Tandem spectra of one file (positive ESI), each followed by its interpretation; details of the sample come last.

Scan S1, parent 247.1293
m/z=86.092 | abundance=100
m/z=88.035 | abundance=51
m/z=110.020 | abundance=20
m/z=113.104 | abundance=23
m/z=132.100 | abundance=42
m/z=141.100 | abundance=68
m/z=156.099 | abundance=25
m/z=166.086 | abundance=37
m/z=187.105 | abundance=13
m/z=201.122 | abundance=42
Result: The ion is C10H19N2O5+. This scan alone may not settle the call. Elutes at 1.0 min.

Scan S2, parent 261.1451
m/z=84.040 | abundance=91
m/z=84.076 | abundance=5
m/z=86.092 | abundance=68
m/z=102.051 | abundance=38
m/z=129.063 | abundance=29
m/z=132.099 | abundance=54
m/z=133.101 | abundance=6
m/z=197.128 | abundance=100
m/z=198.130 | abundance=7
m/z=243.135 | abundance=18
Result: The ion is C11H21N2O5+. This scan alone may not settle the call. Elutes at 1.0 min.

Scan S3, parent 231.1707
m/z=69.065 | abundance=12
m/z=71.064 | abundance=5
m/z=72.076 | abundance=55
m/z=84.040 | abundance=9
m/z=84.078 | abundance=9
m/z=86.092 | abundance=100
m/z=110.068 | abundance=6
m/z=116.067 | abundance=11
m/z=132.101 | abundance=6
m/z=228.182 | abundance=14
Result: C11H23N2O3+; most likely C11H22N2O3 as [M+H]+. No structure assigned. Much of the strong signal is not assigned to this ion. Elutes at 1.6 min.

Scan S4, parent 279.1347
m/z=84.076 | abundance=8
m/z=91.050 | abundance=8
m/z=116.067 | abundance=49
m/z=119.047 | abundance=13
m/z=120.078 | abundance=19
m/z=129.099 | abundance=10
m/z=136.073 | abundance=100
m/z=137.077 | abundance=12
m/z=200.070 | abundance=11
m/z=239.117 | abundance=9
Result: Tentatively tyrosyl-proline, NC(Cc1ccc(O)cc1)C(=O)N1CCCC1C(=O)O or a related isomer (C14H18N2O4, [M+H]+). This scan alone may not settle the call. Elutes at 1.6 min.
Fragment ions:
200.070 C12H10NO2+
91.050 C2H7N2O2+
Ranked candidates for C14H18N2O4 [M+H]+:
0.27 tyrosyl-proline, NC(Cc1ccc(O)cc1)C(=O)N1CCCC1C(=O)O
0.73 something else

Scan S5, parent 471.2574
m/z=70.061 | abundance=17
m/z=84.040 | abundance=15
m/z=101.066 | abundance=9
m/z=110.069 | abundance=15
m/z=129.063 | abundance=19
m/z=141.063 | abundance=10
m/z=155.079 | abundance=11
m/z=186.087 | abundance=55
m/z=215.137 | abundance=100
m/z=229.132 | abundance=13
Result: C20H35N6O7+; most likely C20H34N6O7 as [M+H]+. No structure assigned. Elutes at 2.9 min.
Fragment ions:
186.087 C7H12N3O3+

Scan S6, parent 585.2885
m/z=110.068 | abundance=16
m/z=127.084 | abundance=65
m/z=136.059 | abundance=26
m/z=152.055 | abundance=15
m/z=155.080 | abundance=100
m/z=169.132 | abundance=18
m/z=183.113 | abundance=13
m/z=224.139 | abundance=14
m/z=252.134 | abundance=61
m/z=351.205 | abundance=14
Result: C25H41N6O10+; most likely C25H40N6O10 as [M+H]+. No structure assigned. Elutes at 2.9 min.
Fragment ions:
252.134 C12H18N3O3+
224.139 C11H18N3O2+
183.113 C9H15N2O2+
169.132 C9H17N2O+
152.055 C4H10NO5+
Ranked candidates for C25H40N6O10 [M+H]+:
0.18 CC(C)C(NC(=O)C1CCCN1C(=O)C1CCCN1C(=O)CN)C(=O)NC(CO)C(=O)NC(CCC(=O)O)C(=O)O (in silico)
0.82 something else

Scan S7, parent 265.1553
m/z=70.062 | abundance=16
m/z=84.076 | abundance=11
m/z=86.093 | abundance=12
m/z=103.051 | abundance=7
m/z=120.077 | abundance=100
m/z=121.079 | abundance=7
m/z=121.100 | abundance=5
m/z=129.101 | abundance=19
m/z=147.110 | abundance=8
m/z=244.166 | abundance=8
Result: C14H21N2O3+; most likely C14H20N2O3 as [M+H]+. No structure assigned. Likely class: Carboxylic acids and derivatives. This scan alone may not settle the call. Elutes at 3.0 min.
Fragment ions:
129.101 C6H13N2O+
121.100 C9H13+
103.051 C3H7N2O2+
Ranked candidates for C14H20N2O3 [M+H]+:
0.13 Phenylalanylvaline, CC(C)C(NC(=O)C(N)Cc1ccccc1)C(=O)O
0.04 Valylphenylalanine, CC(C)C(N)C(=O)NC(Cc1ccccc1)C(=O)O
0.83 something else

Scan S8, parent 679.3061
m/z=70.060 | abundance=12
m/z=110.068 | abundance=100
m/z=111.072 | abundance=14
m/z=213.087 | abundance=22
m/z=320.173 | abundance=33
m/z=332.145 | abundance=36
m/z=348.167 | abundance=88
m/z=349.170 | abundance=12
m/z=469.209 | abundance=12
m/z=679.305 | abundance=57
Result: Ion formula probably C29H43N8O11+. Elutes at 3.0 min.
Ranked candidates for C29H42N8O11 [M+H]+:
0.11 CC(C)C(NC(=O)C1CCC(=O)N1)C(=O)NC(Cc1cnc[nH]1)C(=O)N1CCCC1C(=O)NC(CC(=O)O)C(=O)NC(C(=O)O)C(C)O (in silico)
0.89 something else

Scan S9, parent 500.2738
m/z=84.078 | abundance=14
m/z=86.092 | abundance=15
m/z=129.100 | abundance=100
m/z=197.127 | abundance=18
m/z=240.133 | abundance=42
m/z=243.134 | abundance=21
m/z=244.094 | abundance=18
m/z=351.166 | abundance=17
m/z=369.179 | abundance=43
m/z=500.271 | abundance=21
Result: Ion formula probably C22H38N5O8+. This scan alone may not settle the call. Elutes at 3.0 min.
Fragment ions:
500.271 precursor
351.166 C16H23N4O5+
243.134 C11H19N2O4+
240.133 C11H18N3O3+

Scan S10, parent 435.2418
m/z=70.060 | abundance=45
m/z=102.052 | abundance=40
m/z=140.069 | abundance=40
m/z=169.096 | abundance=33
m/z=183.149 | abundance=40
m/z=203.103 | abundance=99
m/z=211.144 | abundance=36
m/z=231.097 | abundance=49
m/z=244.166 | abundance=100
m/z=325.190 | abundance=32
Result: Reads as magnesium adduct ion (MgC15H38N3O8Na+). Elutes at 3.1 min.

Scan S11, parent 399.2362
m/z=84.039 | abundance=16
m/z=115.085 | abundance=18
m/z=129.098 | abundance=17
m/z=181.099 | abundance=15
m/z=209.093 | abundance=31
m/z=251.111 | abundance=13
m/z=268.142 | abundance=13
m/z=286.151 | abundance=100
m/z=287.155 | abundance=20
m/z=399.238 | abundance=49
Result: C17H31N6O5+; most likely C17H30N6O5 as [M+H]+. No structure assigned. Elutes at 3.1 min.
Fragment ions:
399.238 precursor
286.151 C11H20N5O4+
251.111 C6H15N6O5+
209.093 C10H13N2O3+

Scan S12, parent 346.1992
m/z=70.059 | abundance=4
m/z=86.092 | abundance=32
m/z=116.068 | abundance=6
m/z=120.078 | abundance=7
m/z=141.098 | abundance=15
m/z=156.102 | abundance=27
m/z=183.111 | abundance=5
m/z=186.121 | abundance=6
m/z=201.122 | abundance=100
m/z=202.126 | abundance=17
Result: C15H28N3O6+; most likely C15H27N3O6 as [M+H]+. No structure assigned. Elutes at 3.2 min.
Fragment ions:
201.122 C9H17N2O3+
183.111 C9H15N2O2+
156.102 C8H14NO2+
Ranked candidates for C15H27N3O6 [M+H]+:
0.15 Asp-Ile-Val, CCC(C)C(NC(=O)C(N)CC(=O)O)C(=O)NC(C(=O)O)C(C)C
0.12 Asp-Leu-Val, CC(C)CC(NC(=O)C(N)CC(=O)O)C(=O)NC(C(=O)O)C(C)C
0.73 something else

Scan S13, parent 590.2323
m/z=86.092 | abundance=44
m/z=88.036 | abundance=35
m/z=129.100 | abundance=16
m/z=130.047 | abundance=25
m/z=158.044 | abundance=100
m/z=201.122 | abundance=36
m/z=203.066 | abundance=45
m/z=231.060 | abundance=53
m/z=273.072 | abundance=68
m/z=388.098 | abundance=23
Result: C23H36N5O13+; most likely C23H35N5O13 as [M+H]+. No structure assigned. Likely class: Carboxylic acids and derivatives. This scan alone may not settle the call. Elutes at 3.3 min.
Fragment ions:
388.098 C14H18N3O10+
273.072 C10H13N2O7+
231.060 C8H11N2O6+
203.066 C7H11N2O5+
201.122 C9H17N2O3+
158.044 C6H8NO4+
Ranked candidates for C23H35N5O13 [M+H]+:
0.17 CCC(C)C(NC(=O)C(CC(=O)O)NC(=O)C(CC(=O)O)NC(=O)C(CC(=O)O)NC(C)=O)C(=O)NC(C)C(=O)O (in silico)
0.83 something else

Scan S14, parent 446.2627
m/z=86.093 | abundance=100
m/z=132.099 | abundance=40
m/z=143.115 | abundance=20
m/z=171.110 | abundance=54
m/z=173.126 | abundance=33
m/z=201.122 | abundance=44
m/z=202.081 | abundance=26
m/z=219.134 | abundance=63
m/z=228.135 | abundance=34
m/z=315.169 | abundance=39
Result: Ion formula probably C19H36N5O7+. Elutes at 3.3 min.
Fragment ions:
315.169 C18H23N2O3+
228.135 C10H18N3O3+
219.134 C9H19N2O4+
202.081 C7H12N3O4+
201.122 C9H17N2O3+

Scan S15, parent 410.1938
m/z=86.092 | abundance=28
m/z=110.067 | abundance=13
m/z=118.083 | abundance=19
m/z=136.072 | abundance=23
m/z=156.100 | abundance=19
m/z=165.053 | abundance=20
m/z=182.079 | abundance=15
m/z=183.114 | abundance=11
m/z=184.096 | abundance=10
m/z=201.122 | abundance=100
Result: Tentatively Asp-Ile-Tyr, CCC(C)C(NC(=O)C(N)CC(=O)O)C(=O)NC(Cc1ccc(O)cc1)C(=O)O or a related isomer (C19H27N3O7, [M+H]+). Likely class: Polypeptides. Elutes at 3.3 min.
Fragment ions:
201.122 C9H17N2O3+
184.096 C9H14NO3+
165.053 C9H9O3+
136.072 C3H10N3O3+
Ranked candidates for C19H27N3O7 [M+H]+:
0.32 Asp-Ile-Tyr, CCC(C)C(NC(=O)C(N)CC(=O)O)C(=O)NC(Cc1ccc(O)cc1)C(=O)O
0.08 Asp-Leu-Tyr, CC(C)CC(NC(=O)C(N)CC(=O)O)C(=O)NC(Cc1ccc(O)cc1)C(=O)O
0.60 something else

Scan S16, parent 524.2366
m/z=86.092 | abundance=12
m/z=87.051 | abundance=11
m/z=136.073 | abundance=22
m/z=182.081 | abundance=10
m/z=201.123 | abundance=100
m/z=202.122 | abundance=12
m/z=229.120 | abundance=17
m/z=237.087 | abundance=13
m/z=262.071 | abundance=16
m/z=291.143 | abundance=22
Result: C23H34N5O9+; most likely C23H33N5O9 as [M+H]+. No structure assigned. This scan alone may not settle the call. Elutes at 3.3 min.
Fragment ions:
237.087 C11H13N2O4+
202.122 C13H16NO+
201.123 C9H17N2O3+
182.081 C9H12NO3+
Ranked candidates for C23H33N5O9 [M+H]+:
0.10 CC(C)CC(N)C(=O)NC(CC(=O)O)C(=O)NC(CC(N)=O)C(=O)NC(Cc1ccc(O)cc1)C(=O)O
0.03 CCC(C)C(NC(=O)C(N)CC(=O)O)C(=O)NC(CC(N)=O)C(=O)NC(Cc1ccc(O)cc1)C(=O)O (in silico)
0.87 something else

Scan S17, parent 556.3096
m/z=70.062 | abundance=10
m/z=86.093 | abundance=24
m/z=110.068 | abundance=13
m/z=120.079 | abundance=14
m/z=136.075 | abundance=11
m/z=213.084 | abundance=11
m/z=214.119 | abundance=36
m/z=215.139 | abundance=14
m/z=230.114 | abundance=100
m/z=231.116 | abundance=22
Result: Ion formula probably C24H42N7O8+. The call may need more than this one scan. Elutes at 3.4 min.
Fragment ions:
215.139 C10H19N2O3+
214.119 C9H16N3O3+
136.075 C8H10NO+

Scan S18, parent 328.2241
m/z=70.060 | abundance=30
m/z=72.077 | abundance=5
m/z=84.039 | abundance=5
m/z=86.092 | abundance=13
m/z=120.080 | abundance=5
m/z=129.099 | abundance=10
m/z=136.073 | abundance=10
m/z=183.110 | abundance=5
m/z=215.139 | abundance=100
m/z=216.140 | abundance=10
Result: Tentatively Ile-Pro-Val, CCC(C)C(N)C(=O)N1CCCC1C(=O)NC(C(=O)O)C(C)C or a related isomer (C16H29N3O4, [M+H]+). Elutes at 3.4 min.
Fragment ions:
215.139 C10H19N2O3+
120.080 C8H10N+
Ranked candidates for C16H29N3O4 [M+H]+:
0.27 Ile-Pro-Val, CCC(C)C(N)C(=O)N1CCCC1C(=O)NC(C(=O)O)C(C)C
0.13 Leu-Pro-Val, CC(C)CC(N)C(=O)N1CCCC1C(=O)NC(C(=O)O)C(C)C
0.60 something else

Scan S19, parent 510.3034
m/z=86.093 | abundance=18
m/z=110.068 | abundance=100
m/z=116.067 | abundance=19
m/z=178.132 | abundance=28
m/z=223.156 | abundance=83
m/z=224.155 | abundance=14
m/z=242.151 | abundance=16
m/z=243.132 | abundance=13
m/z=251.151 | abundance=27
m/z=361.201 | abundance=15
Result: C23H40N7O6+; most likely C23H39N7O6 as [M+H]+. No structure assigned. This scan alone may not settle the call. Elutes at 3.4 min.
Fragment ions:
223.156 C11H19N4O+

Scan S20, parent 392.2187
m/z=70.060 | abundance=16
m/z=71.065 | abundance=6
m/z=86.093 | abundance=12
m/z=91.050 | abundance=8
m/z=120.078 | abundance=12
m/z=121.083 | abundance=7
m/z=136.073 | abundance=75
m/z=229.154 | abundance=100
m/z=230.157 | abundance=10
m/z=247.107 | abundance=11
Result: Tentatively Tyr-Pro-Ile, CCC(C)C(NC(=O)C1CCCN1C(=O)C(N)Cc1ccc(O)cc1)C(=O)O or a related isomer (C20H29N3O5, [M+H]+). Elutes at 3.5 min.
Fragment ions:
247.107 C13H15N2O3+
229.154 C11H21N2O3+
91.050 C2H7N2O2+
Ranked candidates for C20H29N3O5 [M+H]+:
0.10 Tyr-Pro-Ile, CCC(C)C(NC(=O)C1CCCN1C(=O)C(N)Cc1ccc(O)cc1)C(=O)O
0.09 Tyr-Pro-Leu, CC(C)CC(NC(=O)C1CCCN1C(=O)C(N)Cc1ccc(O)cc1)C(=O)O
0.81 something else

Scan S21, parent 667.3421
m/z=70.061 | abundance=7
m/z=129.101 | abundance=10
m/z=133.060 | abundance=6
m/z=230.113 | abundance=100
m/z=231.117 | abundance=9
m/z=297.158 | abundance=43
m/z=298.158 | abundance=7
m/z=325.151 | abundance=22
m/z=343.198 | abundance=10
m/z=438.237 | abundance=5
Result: Ion formula probably C29H47N8O10+. Elutes at 3.6 min.
Fragment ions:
298.158 C22H20N+
133.060 C4H9N2O3+

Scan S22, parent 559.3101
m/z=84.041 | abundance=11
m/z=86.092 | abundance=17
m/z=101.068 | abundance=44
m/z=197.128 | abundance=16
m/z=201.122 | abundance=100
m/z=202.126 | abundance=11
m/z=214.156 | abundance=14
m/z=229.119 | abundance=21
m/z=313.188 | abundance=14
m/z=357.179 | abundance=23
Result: C24H43N6O9+; most likely C24H42N6O9 as [M+H]+. No structure assigned. Elutes at 3.6 min.
Fragment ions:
357.179 C15H25N4O6+
214.156 C10H20N3O2+
201.122 C9H17N2O3+
197.128 C10H17N2O2+
Ranked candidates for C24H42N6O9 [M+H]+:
0.10 CC(C)CC(NC(=O)C(N)CC(=O)O)C(=O)NC(CCC(N)=O)C(=O)NC(CC(C)C)C(=O)NC(C)C(=O)O (in silico)
0.90 something else

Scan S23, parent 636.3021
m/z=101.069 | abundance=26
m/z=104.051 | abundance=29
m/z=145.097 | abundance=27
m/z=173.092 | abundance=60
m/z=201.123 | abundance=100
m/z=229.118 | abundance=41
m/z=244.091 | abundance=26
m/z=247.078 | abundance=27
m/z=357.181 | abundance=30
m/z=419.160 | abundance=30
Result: C28H42N7O10+; most likely C28H41N7O10 as [M+H]+. No structure assigned. Elutes at 3.6 min.
Fragment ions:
357.181 C20H25N2O4+
201.123 C9H17N2O3+
173.092 C7H13N2O3+
145.097 C6H13N2O2+
104.051 C7H6N+

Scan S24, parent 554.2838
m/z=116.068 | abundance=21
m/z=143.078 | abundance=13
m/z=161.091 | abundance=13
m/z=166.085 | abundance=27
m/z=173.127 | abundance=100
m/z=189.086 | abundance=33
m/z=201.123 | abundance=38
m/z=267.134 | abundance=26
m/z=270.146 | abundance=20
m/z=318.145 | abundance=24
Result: C25H40N5O9+; most likely C25H39N5O9 as [M+H]+. No structure assigned. Elutes at 3.7 min.
Fragment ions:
318.145 C16H20N3O4+
270.146 C12H20N3O4+
267.134 C13H19N2O4+
201.123 C9H17N2O3+
189.086 C7H13N2O4+
166.085 C9H12NO2+
Ranked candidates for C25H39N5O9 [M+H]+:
0.07 CC(C)CC(NC(=O)C(N)CO)C(=O)NC(CO)C(=O)NC(C(=O)NC(Cc1ccccc1)C(=O)O)C(C)O (in silico)
0.04 CCC(C)C(NC(=O)C(N)CO)C(=O)NC(CO)C(=O)NC(C(=O)NC(Cc1ccccc1)C(=O)O)C(C)O (in silico)
0.89 something else

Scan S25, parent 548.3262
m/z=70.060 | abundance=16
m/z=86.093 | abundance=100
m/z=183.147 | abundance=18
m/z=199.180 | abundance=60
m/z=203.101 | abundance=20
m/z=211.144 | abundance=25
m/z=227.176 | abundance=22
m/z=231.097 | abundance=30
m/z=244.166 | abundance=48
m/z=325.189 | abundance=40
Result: Ion formula probably C27H50NO8S+. The call may need more than this one scan. Much of the strong signal is not assigned to this ion. Elutes at 3.7 min.

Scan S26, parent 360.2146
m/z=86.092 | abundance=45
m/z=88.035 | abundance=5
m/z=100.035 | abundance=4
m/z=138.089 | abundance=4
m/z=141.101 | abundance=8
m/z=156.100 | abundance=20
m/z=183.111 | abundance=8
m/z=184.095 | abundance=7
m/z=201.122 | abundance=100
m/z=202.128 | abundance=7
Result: C16H30N3O6+; most likely C16H29N3O6 as [M+H]+. No structure assigned. This scan alone may not settle the call. Elutes at 3.8 min.
Fragment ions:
201.122 C9H17N2O3+
184.095 C9H14NO3+
183.111 C9H15N2O2+
141.101 C7H13N2O+

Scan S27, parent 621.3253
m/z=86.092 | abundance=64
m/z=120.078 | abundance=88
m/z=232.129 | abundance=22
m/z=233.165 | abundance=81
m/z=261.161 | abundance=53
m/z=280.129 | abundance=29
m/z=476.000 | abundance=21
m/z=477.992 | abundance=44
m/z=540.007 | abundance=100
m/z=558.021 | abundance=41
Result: C29H45N6O9+; most likely C29H44N6O9 as [M+H]+. No structure assigned. Elutes at 3.8 min.
Fragment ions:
280.129 C13H18N3O4+
261.161 C15H21N2O2+
233.165 C14H21N2O+
232.129 C9H18N3O4+
Ranked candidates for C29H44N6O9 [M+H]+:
0.08 CC(C)CC(NC(=O)C(N)Cc1ccccc1)C(=O)NC(CCC(=O)O)C(=O)NC(CC(N)=O)C(=O)NC(C(=O)O)C(C)C (in silico)
0.04 CCC(C)C(NC(=O)C(N)Cc1ccccc1)C(=O)NC(CCC(=O)O)C(=O)NC(CC(N)=O)C(=O)NC(C(=O)O)C(C)C (in silico)
0.88 something else

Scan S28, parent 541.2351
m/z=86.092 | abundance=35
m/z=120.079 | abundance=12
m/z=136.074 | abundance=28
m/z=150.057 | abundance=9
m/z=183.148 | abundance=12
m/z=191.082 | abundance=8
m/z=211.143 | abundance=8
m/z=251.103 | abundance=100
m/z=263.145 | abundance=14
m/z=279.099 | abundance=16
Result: C24H37N4O8S+; most likely C24H36N4O8S as [M+H]+. No structure assigned. Likely class: Polypeptides. Elutes at 3.8 min.
Fragment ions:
263.145 C16H23OS+
251.103 C12H15N2O4+
211.143 C11H19N2O2+
191.082 C10H11N2O2+
183.148 C10H19N2O+
150.057 C5H12NO2S+
Ranked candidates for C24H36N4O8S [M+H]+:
0.10 CSCCC(NC(=O)C(CC(C)C)NC(=O)C(Cc1ccc(O)cc1)NC(=O)C(N)CC(=O)O)C(=O)O (in silico)
0.08 CCC(C)C(NC(=O)C(Cc1ccc(O)cc1)NC(=O)C(N)CC(=O)O)C(=O)NC(CCSC)C(=O)O (in silico)
0.82 something else

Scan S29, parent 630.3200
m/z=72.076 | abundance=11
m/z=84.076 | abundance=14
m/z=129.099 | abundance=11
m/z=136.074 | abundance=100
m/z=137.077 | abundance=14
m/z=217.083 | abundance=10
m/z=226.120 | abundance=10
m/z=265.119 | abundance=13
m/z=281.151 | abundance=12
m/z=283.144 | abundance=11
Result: Ion formula probably C31H44N5O9+. This scan alone may not settle the call. Elutes at 3.9 min.
Fragment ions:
283.144 C17H19N2O2+
265.119 C13H17N2O4+
217.083 C8H13N2O5+

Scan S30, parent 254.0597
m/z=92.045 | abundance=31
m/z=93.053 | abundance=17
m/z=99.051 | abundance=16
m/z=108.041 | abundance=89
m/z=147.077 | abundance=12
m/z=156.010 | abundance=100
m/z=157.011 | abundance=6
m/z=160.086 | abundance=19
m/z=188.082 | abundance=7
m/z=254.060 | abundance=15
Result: C10H12N3O3S+; most likely C10H11N3O3S as [M+H]+. No structure assigned. Elutes at 3.9 min.
Fragment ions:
254.060 precursor
188.082 C10H10N3O+
160.086 C9H10N3+

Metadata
Species: Homo sapiens
Instrument: maXis
Preparation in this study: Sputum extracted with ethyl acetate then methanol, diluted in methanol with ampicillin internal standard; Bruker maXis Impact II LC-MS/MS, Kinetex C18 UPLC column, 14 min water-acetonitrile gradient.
Material: sputum
Clinical group: cystic fibrosis
Method: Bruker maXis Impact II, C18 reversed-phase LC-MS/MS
Extract: ethyl acetate and methanol
Data set: Longitudinal CF Sputum Samples
